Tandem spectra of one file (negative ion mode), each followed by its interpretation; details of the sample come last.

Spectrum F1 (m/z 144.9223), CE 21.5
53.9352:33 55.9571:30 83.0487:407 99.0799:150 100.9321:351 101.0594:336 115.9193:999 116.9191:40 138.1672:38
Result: Likely inorganic or metal-containing ion. (p = 0.80). RT = 33.5 min

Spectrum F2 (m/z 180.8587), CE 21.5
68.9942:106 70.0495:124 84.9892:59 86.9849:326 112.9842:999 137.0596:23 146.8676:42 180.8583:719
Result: Likely inorganic or metal-containing ion. (p = 0.80) The spectrum may be mixed. RT = 33.5 min

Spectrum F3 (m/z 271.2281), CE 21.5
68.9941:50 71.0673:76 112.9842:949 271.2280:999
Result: Ion formula probably C16H31O3-. A better scan would help confirm this. The spectrum may be mixed. RT = 33.7 min

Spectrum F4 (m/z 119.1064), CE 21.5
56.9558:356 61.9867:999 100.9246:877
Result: Likely inorganic or metal-containing ion. A better scan would help confirm this. (p = 0.78) The spectrum may be mixed. RT = 33.6 min

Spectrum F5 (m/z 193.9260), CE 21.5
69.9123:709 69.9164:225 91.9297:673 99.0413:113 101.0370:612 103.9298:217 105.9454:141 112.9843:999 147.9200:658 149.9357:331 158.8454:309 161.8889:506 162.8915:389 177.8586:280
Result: Likely inorganic or metal-containing ion. (p = 0.80) The spectrum may be mixed. RT = 33.7 min

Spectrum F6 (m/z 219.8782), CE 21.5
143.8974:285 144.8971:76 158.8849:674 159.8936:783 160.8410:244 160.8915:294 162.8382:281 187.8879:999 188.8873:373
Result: Likely inorganic or metal-containing ion. (p = 0.80). RT = 33.6 min

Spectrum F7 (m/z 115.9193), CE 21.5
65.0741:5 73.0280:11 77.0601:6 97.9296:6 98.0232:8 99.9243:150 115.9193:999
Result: Likely inorganic or metal-containing ion. A better scan would help confirm this. (p = 0.78). RT = 33.5 min

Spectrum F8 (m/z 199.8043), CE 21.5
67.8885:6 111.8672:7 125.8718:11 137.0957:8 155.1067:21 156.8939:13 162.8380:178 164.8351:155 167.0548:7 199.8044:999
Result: Likely inorganic or metal-containing ion. (p = 0.80). RT = 33.5 min

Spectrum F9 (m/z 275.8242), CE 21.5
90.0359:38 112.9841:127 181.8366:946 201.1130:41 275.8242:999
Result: Likely inorganic or metal-containing ion. A better scan would help confirm this. (p = 0.78). RT = 33.6 min

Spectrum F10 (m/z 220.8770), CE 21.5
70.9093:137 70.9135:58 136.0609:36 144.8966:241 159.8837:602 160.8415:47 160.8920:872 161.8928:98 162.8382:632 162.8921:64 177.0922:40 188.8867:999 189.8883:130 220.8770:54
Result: Likely inorganic or metal-containing ion. (p = 0.80). RT = 33.6 min

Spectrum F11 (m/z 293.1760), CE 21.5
62.0539:23 71.0124:82 112.9844:122 166.8902:73 220.1462:82 221.1544:552[C14H21O2- (loss of C3H4O2)] 236.1052:999[C13H16O4-•] 260.8499:31 260.8779:831 293.1762:413[C17H25O4- precursor]
Result: Likely formula C17H26O4 ([M-H]-, ion C17H25O4-). A better scan would help confirm this. (p = 0.86). RT = 33.5 min

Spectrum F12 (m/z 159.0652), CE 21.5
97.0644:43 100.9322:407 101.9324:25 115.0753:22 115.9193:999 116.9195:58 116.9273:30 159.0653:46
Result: Likely inorganic or metal-containing ion. (p = 0.80) The spectrum may be mixed. RT = 33.6 min

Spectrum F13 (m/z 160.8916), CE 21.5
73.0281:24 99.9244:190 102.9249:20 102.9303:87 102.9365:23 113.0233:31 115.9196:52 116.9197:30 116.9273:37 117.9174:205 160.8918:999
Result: Likely inorganic or metal-containing ion. (p = 0.80) The spectrum may be mixed. RT = 33.5 min

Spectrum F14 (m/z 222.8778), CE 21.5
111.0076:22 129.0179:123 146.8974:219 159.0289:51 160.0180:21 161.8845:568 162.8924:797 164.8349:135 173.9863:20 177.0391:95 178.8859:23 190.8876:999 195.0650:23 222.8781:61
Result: Likely inorganic or metal-containing ion. (p = 0.80). RT = 33.5 min

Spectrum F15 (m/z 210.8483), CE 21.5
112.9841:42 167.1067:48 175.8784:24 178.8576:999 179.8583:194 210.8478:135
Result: Likely inorganic or metal-containing ion. (p = 0.80). RT = 33.6 min

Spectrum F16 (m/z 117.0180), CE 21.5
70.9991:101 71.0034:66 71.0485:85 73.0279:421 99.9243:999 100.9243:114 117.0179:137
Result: Likely inorganic or metal-containing ion. (p = 0.80) The spectrum may be mixed. RT = 33.5 min

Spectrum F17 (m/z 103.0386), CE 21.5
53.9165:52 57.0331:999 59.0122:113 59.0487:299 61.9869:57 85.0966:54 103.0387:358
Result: Mass differences fit CO2 to 59.0487, CH2O2 to 57.0331. RT = 33.6 min

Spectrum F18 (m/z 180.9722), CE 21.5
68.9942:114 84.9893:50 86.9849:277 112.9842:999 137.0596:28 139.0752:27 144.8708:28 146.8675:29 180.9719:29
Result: Likely inorganic or metal-containing ion. (p = 0.80). RT = 33.5 min

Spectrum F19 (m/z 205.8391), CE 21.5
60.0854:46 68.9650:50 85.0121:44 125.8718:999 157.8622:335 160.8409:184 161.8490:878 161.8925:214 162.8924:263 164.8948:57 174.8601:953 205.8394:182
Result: Likely inorganic or metal-containing ion. (p = 0.80). RT = 33.6 min

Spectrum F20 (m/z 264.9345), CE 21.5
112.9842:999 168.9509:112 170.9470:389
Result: Likely inorganic or metal-containing ion. (p = 0.80). RT = 33.5 min

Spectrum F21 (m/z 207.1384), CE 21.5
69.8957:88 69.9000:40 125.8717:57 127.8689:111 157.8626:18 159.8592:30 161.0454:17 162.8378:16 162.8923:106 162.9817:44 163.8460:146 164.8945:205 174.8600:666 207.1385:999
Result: Ion formula C13H19O2-; adduct and structure open. Possibly formed in the source. The spectrum may be mixed. RT = 33.6 min

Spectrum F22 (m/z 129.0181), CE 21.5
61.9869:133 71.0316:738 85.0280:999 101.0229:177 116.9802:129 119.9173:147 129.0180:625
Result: Likely inorganic or metal-containing ion. A better scan would help confirm this. (p = 0.78) The spectrum may be mixed. RT = 33.6 min

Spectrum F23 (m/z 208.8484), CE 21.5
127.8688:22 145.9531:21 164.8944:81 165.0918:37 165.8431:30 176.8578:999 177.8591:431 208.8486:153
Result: Likely inorganic or metal-containing ion. (p = 0.80). RT = 33.6 min

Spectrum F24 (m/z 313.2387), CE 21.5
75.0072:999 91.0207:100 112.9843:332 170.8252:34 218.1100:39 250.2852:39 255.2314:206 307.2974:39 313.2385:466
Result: Likely formula C18H34O4 ([M-H]-, ion C18H33O4-). Much of the strong signal is not assigned to this ion. RT = 33.6 min

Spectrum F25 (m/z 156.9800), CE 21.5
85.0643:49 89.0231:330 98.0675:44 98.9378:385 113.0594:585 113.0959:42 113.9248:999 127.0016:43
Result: Likely inorganic or metal-containing ion. A better scan would help confirm this. (p = 0.78) The spectrum may be mixed. RT = 33.7 min

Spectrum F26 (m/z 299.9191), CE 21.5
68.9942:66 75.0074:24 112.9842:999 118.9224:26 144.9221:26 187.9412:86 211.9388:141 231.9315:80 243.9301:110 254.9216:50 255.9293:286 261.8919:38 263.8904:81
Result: Likely inorganic or metal-containing ion. (p = 0.80). RT = 33.5 min

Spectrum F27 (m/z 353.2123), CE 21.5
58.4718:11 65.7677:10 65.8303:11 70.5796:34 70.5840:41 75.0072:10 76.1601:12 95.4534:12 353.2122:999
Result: Ion formula probably C23H29O3-. A better scan would help confirm this. RT = 33.6 min

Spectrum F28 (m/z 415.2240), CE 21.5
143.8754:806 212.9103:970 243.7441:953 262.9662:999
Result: Ion formula probably C23H31N2O5-. Much of the strong signal is not assigned to this ion. RT = 33.6 min

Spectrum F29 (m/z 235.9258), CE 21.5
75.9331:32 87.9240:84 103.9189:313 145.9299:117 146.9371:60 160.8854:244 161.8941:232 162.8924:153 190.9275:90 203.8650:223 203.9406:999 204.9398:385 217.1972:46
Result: Likely inorganic or metal-containing ion. (p = 0.80). RT = 33.5 min

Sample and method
Organism or sample type: Solanum lycopersicum
Mass spectrometer: Thermo Q Exactive Plus Orbitrap
Material: roots
Strain: Moneymaker
Method: C30 reversed phase, negative mode
Treatment: control (no waterlogging)
Extract: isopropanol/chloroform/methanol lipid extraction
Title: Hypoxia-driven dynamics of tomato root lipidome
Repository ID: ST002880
